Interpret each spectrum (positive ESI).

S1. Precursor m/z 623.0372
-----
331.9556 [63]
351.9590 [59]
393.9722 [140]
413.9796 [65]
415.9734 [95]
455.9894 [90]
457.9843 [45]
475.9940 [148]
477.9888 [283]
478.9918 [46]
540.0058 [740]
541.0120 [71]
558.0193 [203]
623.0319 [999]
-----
Reads as inorganic or metal-containing ion. A better scan would help confirm this. Elutes at 5.4 min.

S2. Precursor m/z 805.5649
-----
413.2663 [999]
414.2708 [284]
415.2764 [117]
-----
Tentatively CC(CCC(=O)O)C1CCC2C3C(O)CC4CC(OC(=O)CCC(C)C5CCC6C7C(O)CC8CC(O)CCC8(C)C7CC(O)C56C)CCC4(C)C3CCC12C or a related isomer (C48H78O8, [M+Na]+). Another ion of the same compound would help confirm this. Elutes at 6.3 min.

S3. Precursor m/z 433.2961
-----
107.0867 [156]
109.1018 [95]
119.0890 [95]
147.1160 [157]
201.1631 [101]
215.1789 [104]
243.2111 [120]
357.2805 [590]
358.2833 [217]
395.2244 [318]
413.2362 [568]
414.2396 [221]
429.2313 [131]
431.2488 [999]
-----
Best ion formula, uncertain: C24H42NaO5+. Another ion of the same compound would help confirm this. Some main peaks are unassigned, so the spectrum may be mixed. Elutes at 6.3 min.

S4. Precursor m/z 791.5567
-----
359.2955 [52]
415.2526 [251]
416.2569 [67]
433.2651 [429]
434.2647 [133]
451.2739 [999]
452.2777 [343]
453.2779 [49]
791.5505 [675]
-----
Best ion formula, uncertain: C48H80KO6+. Another ion of the same compound would help confirm this. Some main peaks are unassigned, so the spectrum may be mixed. Elutes at 7.3 min.

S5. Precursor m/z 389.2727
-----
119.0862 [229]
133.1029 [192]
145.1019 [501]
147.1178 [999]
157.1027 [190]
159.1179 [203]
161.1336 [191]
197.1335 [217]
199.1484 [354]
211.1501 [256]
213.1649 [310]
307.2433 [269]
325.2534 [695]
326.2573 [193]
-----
[M+H]+ of C24H36O4; best candidate, uncertain: 3,12-Diketocholanic acid, CC(CCC(=O)O)C1CCC2C3CCC4CC(=O)CCC4(C)C3CC(=O)C12C. Elutes at 6.1 min.
Ranked candidates for C24H36O4 [M+H]+: 0.69 3,12-Diketocholanic acid, CC(CCC(=O)O)C1CCC2C3CCC4CC(=O)CCC4(C)C3CC(=O)C12C; 0.03 7,12-Dioxo-5beta-cholan-24-oic acid, CC(CCC(=O)O)C1CCC2C3C(=O)CC4CCCCC4(C)C3CC(=O)C12C; 0.28 something else
Peak formulas, by exact mass: 119.0862 = C9H11+; 145.1019 = C11H13+; 147.1178 = C11H15+; 159.1179 = C12H15+; 197.1335 = C15H17+; 199.1484 = C15H19+; 213.1649 = C16H21+; 307.2433 = C23H31+ (loss of CH6O4); 325.2534 = C23H33O+ (loss of CH2O2 + H2O)

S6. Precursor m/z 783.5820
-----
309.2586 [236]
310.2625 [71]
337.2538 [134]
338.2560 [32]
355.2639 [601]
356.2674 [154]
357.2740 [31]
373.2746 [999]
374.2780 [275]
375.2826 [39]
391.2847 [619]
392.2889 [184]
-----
Best ion formula, uncertain: C48H79O8+. The call may need more than this one scan. Elutes at 6.0 min.
Ranked candidates for C48H78O8 [M+H]+: 0.17 CC(CCC(=O)O)C1CCC2C3C(O)CC4CC(OC(=O)CCC(C)C5CCC6C7C(O)CC8CC(O)CCC8(C)C7CC(O)C56C)CCC4(C)C3CCC12C; 0.04 CC(CCC(=O)OC1CCC2(C)C(C1)CC(O)C1C2CC(O)C2(C)C(C(C)CCC(=O)O)CCC12)C1CCC2C3CCC4CC(O)CCC4(C)C3CC(O)C12C; 0.03 CC(CCC(=O)OC1CCC2(C)C(C1)CC(O)C1C2CC(O)C2(C)C(C(C)CCC(=O)O)CCC12)C1CCC2C3C(O)CC4CC(O)CCC4(C)C3CCC12C; 0.76 something else
Peak formulas, by exact mass: 309.2586 = C23H33+; 355.2639 = C24H35O2+; 373.2746 = C24H37O3+; 391.2847 = C24H39O4+

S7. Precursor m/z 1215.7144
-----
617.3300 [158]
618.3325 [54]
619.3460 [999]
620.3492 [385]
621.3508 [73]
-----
Best ion formula, uncertain: C66H96N8NaO12+. Another ion of the same compound would help confirm this. Some main peaks are unassigned, so the spectrum may be mixed. Elutes at 5.7 min.

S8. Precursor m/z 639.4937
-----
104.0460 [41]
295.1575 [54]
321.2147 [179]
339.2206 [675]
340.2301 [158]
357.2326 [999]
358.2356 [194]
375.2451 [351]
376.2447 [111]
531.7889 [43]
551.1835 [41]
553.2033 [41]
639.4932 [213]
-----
Best ion formula, uncertain: C36H67N2O7+. The call may need more than this one scan. Elutes at 7.5 min.
Ranked candidates for C36H66N2O7 [M+H]+: 0.14 CC(C)CCCCCCCC=CCCC(=O)OC(CCCCCCCCCCC(C)C)CC(=O)NCC(=O)NC(CO)C(=O)O; 0.05 CCCCCC=CCCCCCCCC(=O)OC(CCCCCCCC)CCCCCCC(=O)NCC(=O)NC(CO)C(=O)O; 0.81 something else
Peak formulas, by exact mass: 321.2147 = C18H29N2O3+; 340.2301 = C15H34NO7+; 357.2326 = C18H33N2O5+; 375.2451 = C18H35N2O6+; 639.4932 = C36H67N2O7+ precursor

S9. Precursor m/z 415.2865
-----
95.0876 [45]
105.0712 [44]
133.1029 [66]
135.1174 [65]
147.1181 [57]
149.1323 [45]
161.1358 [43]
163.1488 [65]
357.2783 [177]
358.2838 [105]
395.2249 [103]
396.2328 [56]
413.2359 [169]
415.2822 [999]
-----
[M+Na]+ of C24H40O4; probably ChenoDeoxyCholic acid, CC(CCC(=O)O)C1CCC2C3C(O)CC4CC(O)CCC4(C)C3CCC12C or a near isomer. A better scan would help confirm this. Elutes at 6.3 min.
Ranked candidates for C24H40O4 [M+Na]+: 0.30 Deoxycholic acid, CC(CCC(=O)O)C1CCC2C3CCC4CC(O)CCC4(C)C3CC(O)C12C; 0.05 ChenoDeoxyCholic acid, CC(CCC(=O)O)C1CCC2C3C(O)CC4CC(O)CCC4(C)C3CCC12C; 0.04 CC(CCC(=O)O)C1CCC2C3CCC4CC(O)CCC4(C)C3C(O)CC12C; 0.61 something else
Peak formulas, by exact mass: 105.0712 = C8H9+; 135.1174 = C10H15+; 149.1323 = C11H17+; 163.1488 = C12H19+; 415.2822 = C24H40NaO4+ precursor

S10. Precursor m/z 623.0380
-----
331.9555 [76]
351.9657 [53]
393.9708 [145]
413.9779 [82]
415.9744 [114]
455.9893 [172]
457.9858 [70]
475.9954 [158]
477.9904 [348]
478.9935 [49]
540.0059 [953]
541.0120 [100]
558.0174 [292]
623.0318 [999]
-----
Reads as inorganic or metal-containing ion. A better scan would help confirm this. Elutes at 6.9 min.

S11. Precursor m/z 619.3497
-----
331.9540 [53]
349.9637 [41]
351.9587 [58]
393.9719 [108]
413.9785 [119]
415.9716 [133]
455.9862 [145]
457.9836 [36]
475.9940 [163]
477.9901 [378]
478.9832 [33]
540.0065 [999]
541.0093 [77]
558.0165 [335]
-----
Best ion formula, uncertain: C33H48N4NaO6+. A better scan would help confirm this. Some main peaks are unassigned, so the spectrum may be mixed. Elutes at 5.8 min.

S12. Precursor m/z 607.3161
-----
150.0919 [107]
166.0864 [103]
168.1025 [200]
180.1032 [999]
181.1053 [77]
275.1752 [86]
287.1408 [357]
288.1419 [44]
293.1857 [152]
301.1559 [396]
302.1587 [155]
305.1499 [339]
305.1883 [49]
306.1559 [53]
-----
Ion formula C33H43N4O7+; adduct and structure open. Elutes at 5.1 min.
Peak formulas, by exact mass: 150.0919 = C9H12NO+; 166.0864 = C9H12NO2+; 168.1025 = C9H14NO2+; 305.1883 = C22H25O+

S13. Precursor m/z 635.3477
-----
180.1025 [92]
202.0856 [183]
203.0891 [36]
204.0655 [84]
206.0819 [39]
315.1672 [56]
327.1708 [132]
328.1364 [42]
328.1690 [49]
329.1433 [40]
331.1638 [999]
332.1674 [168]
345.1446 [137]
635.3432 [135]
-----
Ion C33H48N4NaO7+, likely [M+Na]+ of C33H48N4O7; structure open. Another ion of the same compound would help confirm this. Elutes at 5.0 min.
Peak formulas, by exact mass: 180.1025 = C10H14NO2+; 202.0856 = C12H12NO2+; 204.0655 = C11H10NO3+; 635.3432 = C33H48N4NaO7+ precursor

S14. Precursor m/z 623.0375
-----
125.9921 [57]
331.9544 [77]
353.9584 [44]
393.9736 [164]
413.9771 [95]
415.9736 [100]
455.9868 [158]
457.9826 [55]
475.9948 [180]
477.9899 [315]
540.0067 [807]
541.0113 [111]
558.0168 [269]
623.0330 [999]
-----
Reads as inorganic or metal-containing ion. A better scan would help confirm this. Elutes at 8.0 min.

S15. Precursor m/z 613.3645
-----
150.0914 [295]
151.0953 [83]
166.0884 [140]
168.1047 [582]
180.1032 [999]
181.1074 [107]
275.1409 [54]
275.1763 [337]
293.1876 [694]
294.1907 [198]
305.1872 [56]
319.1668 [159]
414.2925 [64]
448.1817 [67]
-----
Ion C33H49N4O7+, likely [M+H]+ of C33H48N4O7; structure open. Elutes at 5.0 min.

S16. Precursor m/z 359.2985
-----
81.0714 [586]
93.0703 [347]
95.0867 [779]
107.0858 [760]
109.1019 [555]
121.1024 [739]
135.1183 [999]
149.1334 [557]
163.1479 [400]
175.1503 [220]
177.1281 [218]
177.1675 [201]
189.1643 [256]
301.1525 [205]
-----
[M+H-H2O]+ of C24H40O3; best candidate, uncertain: Lithocholic acid, CC(CCC(=O)O)C1CCC2C3CCC4CC(O)CCC4(C)C3CCC12C. Likely class: Steroids and steroid derivatives. Elutes at 7.2 min.
Ranked candidates for C24H40O3 [M+H-H2O]+: 0.59 Lithocholic acid, CC(CCC(=O)O)C1CCC2C3CCC4CC(O)CCC4(C)C3CCC12C; 0.04 CC(CCC(=O)O)C1CCC2C3CCC4CCCC(O)C4(C)C3CCC12C; 0.03 7alpha-Hydroxy-5beta-cholan-24-oic Acid, CC(CCC(=O)O)C1CCC2C3C(O)CC4CCCCC4(C)C3CCC12C; 0.34 something else
Peak formulas, by exact mass: 93.0703 = C7H9+; 95.0867 = C7H11+; 107.0858 = C8H11+; 109.1019 = C8H13+; 121.1024 = C9H13+; 149.1334 = C11H17+; 163.1479 = C12H19+; 177.1281 = C12H17O+; 189.1643 = C14H21+

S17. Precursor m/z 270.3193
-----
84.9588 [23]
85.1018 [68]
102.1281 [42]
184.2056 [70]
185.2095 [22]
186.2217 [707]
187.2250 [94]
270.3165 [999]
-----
Best ion formula, uncertain: C18H40N+. A better scan would help confirm this. Elutes at 6.4 min.
Peak formulas, by exact mass: 85.1018 = C6H13+; 102.1281 = C6H16N+; 184.2056 = C12H26N+ (loss of C6H14); 186.2217 = C12H28N+ (loss of C6H12); 270.3165 = C18H40N+ precursor

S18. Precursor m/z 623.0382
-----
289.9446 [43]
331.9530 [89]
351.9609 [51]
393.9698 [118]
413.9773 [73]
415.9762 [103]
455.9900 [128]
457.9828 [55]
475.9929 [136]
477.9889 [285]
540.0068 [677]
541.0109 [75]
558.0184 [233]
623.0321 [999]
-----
Reads as inorganic or metal-containing ion. A better scan would help confirm this. Elutes at 6.4 min.

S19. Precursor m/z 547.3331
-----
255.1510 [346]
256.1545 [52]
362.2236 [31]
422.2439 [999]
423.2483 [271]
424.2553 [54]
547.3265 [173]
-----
Ion C32H43N4O4+, likely [M+H]+ of C32H42N4O4; structure open. Elutes at 5.3 min.
Peak formulas, by exact mass: 424.2553 = C25H34N3O3+; 547.3265 = C32H43N4O4+ precursor

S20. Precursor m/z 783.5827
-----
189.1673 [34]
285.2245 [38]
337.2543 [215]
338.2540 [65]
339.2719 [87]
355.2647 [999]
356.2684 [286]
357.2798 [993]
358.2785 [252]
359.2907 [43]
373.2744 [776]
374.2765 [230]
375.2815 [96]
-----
Tentatively CC(CCC(=O)O)C1CCC2C3C(O)CC4CC(OC(=O)CCC(C)C5CCC6C7C(O)CC8CC(O)CCC8(C)C7CC(O)C56C)CCC4(C)C3CCC12C or a related isomer (C48H78O8, [M+H]+). Elutes at 6.3 min.
Ranked candidates for C48H78O8 [M+H]+: 0.24 CC(CCC(=O)O)C1CCC2C3C(O)CC4CC(OC(=O)CCC(C)C5CCC6C7C(O)CC8CC(O)CCC8(C)C7CC(O)C56C)CCC4(C)C3CCC12C; 0.12 CC(CCC(=O)OC1CCC2(C)C(C1)CC(O)C1C2CC(O)C2(C)C(C(C)CCC(=O)O)CCC12)C1CCC2C3CCC4CC(O)CCC4(C)C3CC(O)C12C; 0.07 CC(CCC(=O)OC1CCC2(C)C(C1)CC(O)C1C2CC(O)C2(C)C(C(C)CCC(=O)O)CCC12)C1CCC2C3C(O)CC4CC(O)CCC4(C)C3CCC12C; 0.57 something else
Peak formulas, by exact mass: 355.2647 = C24H35O2+; 357.2798 = C24H37O2+; 359.2907 = C24H39O2+; 373.2744 = C24H37O3+

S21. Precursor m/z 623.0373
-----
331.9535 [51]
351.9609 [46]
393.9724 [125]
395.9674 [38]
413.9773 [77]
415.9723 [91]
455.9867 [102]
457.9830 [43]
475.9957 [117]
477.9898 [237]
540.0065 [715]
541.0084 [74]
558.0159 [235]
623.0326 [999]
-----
Reads as inorganic or metal-containing ion. A better scan would help confirm this. Elutes at 5.9 min.

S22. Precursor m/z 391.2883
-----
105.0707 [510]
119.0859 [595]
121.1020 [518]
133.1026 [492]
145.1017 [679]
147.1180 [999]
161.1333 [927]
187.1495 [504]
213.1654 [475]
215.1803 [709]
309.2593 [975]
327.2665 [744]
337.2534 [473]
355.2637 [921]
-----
Ion C24H39O4+, likely [M+H]+ of C24H38O4; structure open. Likely class: Steroids and steroid derivatives. Elutes at 5.8 min.
Ranked candidates for C24H38O4 [M+H]+: 0.30 3alpha,12beta-Dihydroxy-5beta-chol-9(11)-en-24-oic Acid, CC(CCC(=O)O)C1CCC2C3CCC4CC(O)CCC4(C)C3=CC(O)C12C; 0.08 7beta-Hydroxy-12-oxo-5beta-cholan-24-oic Acid, CC(CCC(=O)O)C1CCC2C3C(O)CC4CCCCC4(C)C3CC(=O)C12C; 0.05 3a,7k-chenodeoxy-cholic-acid, CC(CCC(=O)O)C1CCC2C3C(=O)CC4CC(O)CCC4(C)C3CCC12C; 0.04 CC(CC(O)C(=O)O)C1CCC2C3CCC4CCCCC4(C)C3CC(=O)C12C; 0.53 something else
Peak formulas, by exact mass: 105.0707 = C8H9+; 119.0859 = C9H11+; 121.1020 = C9H13+; 145.1017 = C11H13+; 147.1180 = C11H15+; 161.1333 = C12H17+; 215.1803 = C16H23+; 309.2593 = C23H33+ (loss of CH6O4); 327.2665 = C23H35O+ (loss of CH2O2 + H2O); 337.2534 = C24H33O+ (loss of 3 H2O); 355.2637 = C24H35O2+ (loss of 2 H2O)

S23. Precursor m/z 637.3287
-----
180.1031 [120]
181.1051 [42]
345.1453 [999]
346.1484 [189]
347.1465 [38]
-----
Best ion formula, uncertain: C34H45N4O8+. Elutes at 5.6 min.

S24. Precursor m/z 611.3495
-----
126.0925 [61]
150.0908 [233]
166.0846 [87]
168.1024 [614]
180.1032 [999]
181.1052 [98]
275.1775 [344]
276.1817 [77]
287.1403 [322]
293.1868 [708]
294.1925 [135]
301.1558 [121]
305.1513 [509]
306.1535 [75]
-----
Best ion formula, uncertain: C33H47N4O7+. Elutes at 5.1 min.
Peak formulas, by exact mass: 126.0925 = C7H12NO+; 150.0908 = C9H12NO+; 166.0846 = C9H12NO2+; 168.1024 = C9H14NO2+; 275.1775 = C21H23+

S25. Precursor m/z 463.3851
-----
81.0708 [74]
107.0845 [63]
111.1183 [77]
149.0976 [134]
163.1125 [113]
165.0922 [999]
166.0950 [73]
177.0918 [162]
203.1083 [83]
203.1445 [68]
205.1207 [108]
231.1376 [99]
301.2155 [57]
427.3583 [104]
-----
Ion formula C29H51O4+; adduct and structure open. A better scan would help confirm this. Elutes at 8.7 min.

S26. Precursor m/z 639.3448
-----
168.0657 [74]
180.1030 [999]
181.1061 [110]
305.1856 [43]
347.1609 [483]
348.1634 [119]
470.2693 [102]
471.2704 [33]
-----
Ion C34H47N4O8+, likely [M+H]+ of C34H46N4O8; structure open. A better scan would help confirm this. Elutes at 5.0 min.
Peak formulas, by exact mass: 168.0657 = C8H10NO3+; 180.1030 = C10H14NO2+

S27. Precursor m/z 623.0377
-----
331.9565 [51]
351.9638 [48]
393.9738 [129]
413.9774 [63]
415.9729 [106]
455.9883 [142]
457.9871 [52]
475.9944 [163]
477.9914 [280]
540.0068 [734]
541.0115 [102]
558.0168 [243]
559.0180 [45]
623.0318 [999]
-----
Reads as inorganic or metal-containing ion. A better scan would help confirm this. Elutes at 8.5 min.

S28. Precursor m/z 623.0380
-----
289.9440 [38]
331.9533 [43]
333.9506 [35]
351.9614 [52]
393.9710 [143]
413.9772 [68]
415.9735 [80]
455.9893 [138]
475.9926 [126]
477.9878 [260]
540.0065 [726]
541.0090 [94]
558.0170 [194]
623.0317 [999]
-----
Reads as inorganic or metal-containing ion. A better scan would help confirm this. Elutes at 7.4 min.

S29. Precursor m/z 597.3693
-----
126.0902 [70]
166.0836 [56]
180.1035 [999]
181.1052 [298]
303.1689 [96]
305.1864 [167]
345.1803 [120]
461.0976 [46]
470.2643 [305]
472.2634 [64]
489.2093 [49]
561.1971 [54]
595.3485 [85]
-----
Best ion formula, uncertain: C33H49N4O6+. Another ion of the same compound would help confirm this. Elutes at 5.8 min.

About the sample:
Organism: Homo sapiens
Instrument: maXis
Preparation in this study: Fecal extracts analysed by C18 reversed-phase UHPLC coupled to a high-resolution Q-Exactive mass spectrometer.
Material: feces
Clinical group: Crohn's disease
Project: IBD Severity Part 2 Human Samples
